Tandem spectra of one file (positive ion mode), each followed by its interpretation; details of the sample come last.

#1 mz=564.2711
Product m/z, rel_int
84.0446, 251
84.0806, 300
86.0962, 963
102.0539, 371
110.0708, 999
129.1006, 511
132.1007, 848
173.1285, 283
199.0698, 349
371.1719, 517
Small ions: 102.0539 C4H8NO2+, 86.0962 C5H12N+, 84.0806 C5H10N+, 84.0446 C4H6NO+. Retention time: 184 s.

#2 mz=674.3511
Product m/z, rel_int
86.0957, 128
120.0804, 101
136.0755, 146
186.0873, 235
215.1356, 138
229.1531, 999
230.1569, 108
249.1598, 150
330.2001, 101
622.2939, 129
Small ions: 136.0755 C8H10NO+, 120.0804 C8H10N+, 86.0957 C5H12N+. Retention time: 203 s.

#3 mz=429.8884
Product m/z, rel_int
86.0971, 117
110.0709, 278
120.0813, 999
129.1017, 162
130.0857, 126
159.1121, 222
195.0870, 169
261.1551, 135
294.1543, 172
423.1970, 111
Small ions: 120.0813 C8H10N+, 86.0971 C5H12N+. Retention time: 203 s.

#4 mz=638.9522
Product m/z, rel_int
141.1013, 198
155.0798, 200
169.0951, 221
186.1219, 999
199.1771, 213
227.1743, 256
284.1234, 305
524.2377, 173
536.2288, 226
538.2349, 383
No annotation. Retention time: 231 s.

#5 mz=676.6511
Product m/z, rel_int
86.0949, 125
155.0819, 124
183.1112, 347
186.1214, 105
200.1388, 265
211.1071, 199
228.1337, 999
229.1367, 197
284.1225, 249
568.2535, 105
Small ions: 86.0949 C5H12N+. Retention time: 248 s.

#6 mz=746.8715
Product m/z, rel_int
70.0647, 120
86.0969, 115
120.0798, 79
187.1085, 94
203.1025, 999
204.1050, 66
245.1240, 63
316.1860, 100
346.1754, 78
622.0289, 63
Small ions: 120.0798 C8H10N+, 86.0969 C5H12N+, 70.0647 C4H8N+. Retention time: 251 s.

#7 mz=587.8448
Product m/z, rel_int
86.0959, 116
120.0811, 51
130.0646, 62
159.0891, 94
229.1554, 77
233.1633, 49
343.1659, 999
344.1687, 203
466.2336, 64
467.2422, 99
Small ions: 130.0646 C9H8N+, 120.0811 C8H10N+, 86.0959 C5H12N+. Retention time: 252 s.

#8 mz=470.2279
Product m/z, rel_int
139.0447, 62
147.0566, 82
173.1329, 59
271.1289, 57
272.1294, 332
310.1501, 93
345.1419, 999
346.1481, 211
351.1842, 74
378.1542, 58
Small ions: 173.1329 C13H17+. Retention time: 256 s.

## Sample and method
Organism: Mus musculus
Mass spectrometer: impact
Method: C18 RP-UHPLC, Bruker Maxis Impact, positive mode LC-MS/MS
Keywords: GNPS, Metabolomics, mus musculus
Repository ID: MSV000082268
